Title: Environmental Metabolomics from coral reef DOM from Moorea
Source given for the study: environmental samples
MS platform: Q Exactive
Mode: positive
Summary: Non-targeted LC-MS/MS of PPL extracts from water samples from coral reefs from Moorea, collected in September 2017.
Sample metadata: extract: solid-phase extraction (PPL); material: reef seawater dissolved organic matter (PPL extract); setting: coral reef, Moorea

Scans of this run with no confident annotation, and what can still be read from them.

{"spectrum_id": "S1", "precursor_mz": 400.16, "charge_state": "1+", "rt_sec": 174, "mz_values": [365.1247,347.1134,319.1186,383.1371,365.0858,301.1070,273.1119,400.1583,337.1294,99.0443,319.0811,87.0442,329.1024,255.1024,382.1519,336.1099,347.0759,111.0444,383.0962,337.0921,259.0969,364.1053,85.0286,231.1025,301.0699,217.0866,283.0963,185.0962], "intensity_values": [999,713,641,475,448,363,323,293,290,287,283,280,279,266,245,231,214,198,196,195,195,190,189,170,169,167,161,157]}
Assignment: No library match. No formula scored well. By mass alone: 111.0444 C6H7O2+, 99.0443 C5H7O2+, 87.0442 C4H7O2+, 85.0286 C4H5O2+.

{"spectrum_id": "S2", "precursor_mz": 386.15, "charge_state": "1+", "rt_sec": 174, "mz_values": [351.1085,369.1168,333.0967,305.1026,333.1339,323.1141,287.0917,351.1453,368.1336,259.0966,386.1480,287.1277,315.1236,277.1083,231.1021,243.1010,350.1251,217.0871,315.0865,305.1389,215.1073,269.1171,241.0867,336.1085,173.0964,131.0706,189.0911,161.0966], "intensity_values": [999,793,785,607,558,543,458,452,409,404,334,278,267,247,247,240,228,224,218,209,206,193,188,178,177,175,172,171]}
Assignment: Probably not a sample metabolite as such: calcium adduct ion, CaC16H28NO7+.

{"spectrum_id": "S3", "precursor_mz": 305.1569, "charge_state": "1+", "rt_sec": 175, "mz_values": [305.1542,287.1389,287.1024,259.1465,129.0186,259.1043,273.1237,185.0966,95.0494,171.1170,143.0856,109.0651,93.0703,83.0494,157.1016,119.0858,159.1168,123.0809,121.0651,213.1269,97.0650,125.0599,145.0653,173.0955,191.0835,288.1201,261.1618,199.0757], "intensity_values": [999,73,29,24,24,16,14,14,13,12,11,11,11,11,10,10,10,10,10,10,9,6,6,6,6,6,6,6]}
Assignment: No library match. No formula scored well. By mass alone: 171.1170 C13H15+, 159.1168 C12H15+, 157.1016 C12H13+, 143.0856 C11H11+, 125.0599 C7H9O2+, 123.0809 C8H11O+, 121.0651 C8H9O+, 119.0858 C9H11+, 109.0651 C7H9O+, 97.0650 C6H9O+, 95.0494 C6H7O+, 93.0703 C7H9+, 83.0494 C5H7O+.

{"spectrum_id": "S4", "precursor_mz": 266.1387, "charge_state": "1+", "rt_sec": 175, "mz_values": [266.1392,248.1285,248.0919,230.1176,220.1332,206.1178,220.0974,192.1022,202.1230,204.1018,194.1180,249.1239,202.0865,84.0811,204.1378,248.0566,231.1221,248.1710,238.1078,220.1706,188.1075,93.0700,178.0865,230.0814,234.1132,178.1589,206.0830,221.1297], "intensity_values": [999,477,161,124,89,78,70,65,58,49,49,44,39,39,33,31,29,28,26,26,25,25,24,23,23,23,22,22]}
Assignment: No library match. No formula scored well. By mass alone: 93.0700 C7H9+, 84.0811 C5H10N+.

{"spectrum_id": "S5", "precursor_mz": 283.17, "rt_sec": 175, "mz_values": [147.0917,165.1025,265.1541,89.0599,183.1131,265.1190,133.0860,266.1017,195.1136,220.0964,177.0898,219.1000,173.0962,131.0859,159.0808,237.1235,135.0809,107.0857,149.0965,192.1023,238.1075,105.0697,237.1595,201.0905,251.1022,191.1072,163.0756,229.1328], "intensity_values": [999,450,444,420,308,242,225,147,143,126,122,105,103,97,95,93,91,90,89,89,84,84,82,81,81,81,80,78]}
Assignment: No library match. No formula scored well. By mass alone: 149.0965 C10H13O+, 147.0917 C9H11N2+, 135.0809 C9H11O+, 133.0860 C6H13O3+, 131.0859 C10H11+, 107.0857 C8H11+, 105.0697 C8H9+, 89.0599 C4H9O2+.

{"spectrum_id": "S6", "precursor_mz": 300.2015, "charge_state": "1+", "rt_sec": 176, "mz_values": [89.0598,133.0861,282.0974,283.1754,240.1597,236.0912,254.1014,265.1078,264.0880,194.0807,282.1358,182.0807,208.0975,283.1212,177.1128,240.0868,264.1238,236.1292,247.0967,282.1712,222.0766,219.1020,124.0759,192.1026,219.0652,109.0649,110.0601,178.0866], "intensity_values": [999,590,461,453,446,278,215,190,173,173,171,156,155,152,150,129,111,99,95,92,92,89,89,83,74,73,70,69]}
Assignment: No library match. No formula scored well. By mass alone: 89.0598 C4H9O2+.

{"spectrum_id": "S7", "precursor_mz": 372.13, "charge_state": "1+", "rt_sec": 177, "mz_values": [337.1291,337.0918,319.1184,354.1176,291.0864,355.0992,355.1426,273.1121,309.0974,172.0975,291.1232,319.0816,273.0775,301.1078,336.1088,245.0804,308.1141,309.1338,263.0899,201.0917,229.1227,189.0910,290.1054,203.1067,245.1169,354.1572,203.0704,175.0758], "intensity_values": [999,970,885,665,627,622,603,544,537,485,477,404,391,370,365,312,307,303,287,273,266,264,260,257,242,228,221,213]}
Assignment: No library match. No formula scored well. By mass alone: 172.0975 C8H14NO3+.

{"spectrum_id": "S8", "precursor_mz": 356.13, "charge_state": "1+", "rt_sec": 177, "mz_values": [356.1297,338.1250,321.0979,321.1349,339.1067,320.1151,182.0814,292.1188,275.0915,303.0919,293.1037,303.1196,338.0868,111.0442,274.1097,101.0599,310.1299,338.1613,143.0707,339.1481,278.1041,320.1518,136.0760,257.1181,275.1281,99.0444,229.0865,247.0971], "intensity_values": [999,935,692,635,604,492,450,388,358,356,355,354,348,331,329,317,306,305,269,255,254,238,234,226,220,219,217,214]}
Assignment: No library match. No formula scored well. By mass alone: 143.0707 C7H11O3+, 136.0760 C8H10NO+, 111.0442 C6H7O2+, 101.0599 C5H9O2+, 99.0444 C5H7O2+.

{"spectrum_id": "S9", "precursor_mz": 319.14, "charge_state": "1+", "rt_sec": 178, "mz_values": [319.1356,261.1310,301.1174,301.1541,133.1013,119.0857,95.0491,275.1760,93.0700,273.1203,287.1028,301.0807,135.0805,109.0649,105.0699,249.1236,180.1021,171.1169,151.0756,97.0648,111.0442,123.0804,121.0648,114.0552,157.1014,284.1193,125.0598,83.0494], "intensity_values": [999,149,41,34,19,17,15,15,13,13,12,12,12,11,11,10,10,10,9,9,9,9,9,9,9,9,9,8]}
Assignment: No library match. No formula scored well. By mass alone: 171.1169 C13H15+, 157.1014 C12H13+, 151.0756 C9H11O2+, 135.0805 C9H11O+, 133.1013 C10H13+, 125.0598 C7H9O2+, 123.0804 C8H11O+, 121.0648 C8H9O+, 119.0857 C9H11+, 114.0552 C5H8NO2+, 111.0442 C6H7O2+, 109.0649 C7H9O+, 105.0699 C8H9+, 97.0648 C6H9O+, 95.0491 C6H7O+, 93.0700 C7H9+, 83.0494 C5H7O+.

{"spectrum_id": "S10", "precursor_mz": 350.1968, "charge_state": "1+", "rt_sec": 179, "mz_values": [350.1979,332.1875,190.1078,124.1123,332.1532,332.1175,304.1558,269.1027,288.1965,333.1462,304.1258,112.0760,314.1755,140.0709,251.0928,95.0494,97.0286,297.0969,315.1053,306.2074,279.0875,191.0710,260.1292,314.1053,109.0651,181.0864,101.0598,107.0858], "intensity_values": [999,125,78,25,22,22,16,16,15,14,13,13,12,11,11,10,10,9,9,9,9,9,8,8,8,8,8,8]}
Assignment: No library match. No formula scored well. By mass alone: 140.0709 C7H10NO2+, 124.1123 C8H14N+, 112.0760 C6H10NO+, 109.0651 C7H9O+, 107.0858 C8H11+, 101.0598 C5H9O2+, 97.0286 C5H5O2+, 95.0494 C6H7O+.

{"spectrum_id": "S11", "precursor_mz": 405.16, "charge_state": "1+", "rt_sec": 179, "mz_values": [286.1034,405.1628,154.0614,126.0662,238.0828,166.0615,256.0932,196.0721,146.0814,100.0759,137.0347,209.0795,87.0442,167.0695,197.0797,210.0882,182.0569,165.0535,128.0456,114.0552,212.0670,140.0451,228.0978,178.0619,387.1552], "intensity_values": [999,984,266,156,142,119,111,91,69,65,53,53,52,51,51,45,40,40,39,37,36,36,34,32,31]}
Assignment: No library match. No formula scored well. By mass alone: 154.0614 C6H8N3O2+, 146.0814 C6H12NO3+, 126.0662 C5H8N3O+, 100.0759 C5H10NO+, 87.0442 C4H7O2+.

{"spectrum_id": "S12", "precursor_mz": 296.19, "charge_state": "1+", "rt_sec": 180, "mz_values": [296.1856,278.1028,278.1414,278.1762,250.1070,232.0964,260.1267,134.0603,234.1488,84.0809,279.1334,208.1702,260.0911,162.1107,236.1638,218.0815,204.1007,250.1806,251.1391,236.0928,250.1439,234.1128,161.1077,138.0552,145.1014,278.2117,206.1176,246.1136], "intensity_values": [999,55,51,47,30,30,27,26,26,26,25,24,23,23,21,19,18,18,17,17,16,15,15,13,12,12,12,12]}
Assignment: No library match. No formula scored well. By mass alone: 161.1077 C10H13N2+, 145.1014 C11H13+, 84.0809 C5H10N+.

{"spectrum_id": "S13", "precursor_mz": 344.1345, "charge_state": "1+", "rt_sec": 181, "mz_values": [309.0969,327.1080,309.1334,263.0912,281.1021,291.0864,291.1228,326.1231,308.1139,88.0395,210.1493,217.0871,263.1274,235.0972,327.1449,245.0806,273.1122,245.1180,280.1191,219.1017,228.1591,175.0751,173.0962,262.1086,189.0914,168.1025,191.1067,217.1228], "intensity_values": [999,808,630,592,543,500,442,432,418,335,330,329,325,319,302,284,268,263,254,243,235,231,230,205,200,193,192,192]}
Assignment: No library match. No formula scored well. By mass alone: 168.1025 C9H14NO2+, 88.0395 C3H6NO2+.

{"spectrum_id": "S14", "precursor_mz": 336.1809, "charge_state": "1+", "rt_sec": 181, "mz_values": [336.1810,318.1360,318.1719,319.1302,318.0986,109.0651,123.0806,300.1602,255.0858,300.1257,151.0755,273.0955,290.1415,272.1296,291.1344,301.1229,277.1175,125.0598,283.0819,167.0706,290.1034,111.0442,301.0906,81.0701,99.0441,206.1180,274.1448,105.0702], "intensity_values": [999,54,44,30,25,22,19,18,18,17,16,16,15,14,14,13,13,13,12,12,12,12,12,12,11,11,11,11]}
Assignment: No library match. No formula scored well. By mass alone: 167.0706 C9H11O3+, 151.0755 C9H11O2+, 125.0598 C7H9O2+, 123.0806 C8H11O+, 111.0442 C6H7O2+, 109.0651 C7H9O+, 105.0702 C8H9+, 99.0441 C5H7O2+, 81.0701 C6H9+.

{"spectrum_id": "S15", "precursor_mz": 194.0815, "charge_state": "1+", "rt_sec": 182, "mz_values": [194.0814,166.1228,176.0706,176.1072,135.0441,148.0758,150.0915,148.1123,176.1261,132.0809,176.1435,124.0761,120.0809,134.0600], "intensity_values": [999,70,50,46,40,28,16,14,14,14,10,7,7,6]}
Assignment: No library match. No formula scored well. By mass alone: 150.0915 C9H12NO+, 132.0809 C9H10N+, 124.0761 C7H10NO+, 120.0809 C8H10N+.

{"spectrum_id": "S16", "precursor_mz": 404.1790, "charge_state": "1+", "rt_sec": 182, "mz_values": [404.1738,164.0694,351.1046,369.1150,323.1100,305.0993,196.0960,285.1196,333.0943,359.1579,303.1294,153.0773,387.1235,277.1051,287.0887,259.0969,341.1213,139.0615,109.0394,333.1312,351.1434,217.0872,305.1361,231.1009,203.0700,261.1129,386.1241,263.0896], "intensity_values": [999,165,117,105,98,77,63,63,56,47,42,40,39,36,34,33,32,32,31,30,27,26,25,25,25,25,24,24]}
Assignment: Likely metal adduct ion.

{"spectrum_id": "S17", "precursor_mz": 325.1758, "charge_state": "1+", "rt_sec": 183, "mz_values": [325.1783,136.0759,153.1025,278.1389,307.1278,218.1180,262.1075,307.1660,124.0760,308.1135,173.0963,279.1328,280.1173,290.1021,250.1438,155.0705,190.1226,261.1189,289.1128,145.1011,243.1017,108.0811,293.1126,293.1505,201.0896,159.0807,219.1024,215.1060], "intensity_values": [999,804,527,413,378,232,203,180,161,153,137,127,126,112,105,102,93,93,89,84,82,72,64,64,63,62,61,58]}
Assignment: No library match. No formula scored well. By mass alone: 155.0705 C8H11O3+, 153.1025 C8H13N2O+, 145.1011 C11H13+, 136.0759 C8H10NO+, 124.0760 C7H10NO+, 108.0811 C7H10N+.

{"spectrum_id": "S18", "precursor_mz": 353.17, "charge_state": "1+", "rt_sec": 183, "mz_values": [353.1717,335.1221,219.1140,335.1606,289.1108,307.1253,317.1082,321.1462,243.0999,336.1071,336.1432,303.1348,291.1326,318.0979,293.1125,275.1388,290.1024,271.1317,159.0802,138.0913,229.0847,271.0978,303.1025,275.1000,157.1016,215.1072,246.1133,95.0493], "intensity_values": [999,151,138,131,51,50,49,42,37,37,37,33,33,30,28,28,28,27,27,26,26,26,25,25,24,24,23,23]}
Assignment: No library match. No formula scored well. By mass alone: 159.0802 C11H11O+, 157.1016 C12H13+, 138.0913 C8H12NO+, 95.0493 C6H7O+.

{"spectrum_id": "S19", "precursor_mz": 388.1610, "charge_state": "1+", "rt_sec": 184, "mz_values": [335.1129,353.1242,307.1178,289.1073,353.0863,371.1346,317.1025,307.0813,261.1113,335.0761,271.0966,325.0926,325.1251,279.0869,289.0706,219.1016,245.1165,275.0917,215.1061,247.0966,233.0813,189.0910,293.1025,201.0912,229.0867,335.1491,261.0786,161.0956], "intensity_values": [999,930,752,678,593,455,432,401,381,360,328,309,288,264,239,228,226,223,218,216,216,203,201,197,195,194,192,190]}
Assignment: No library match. No formula scored well.
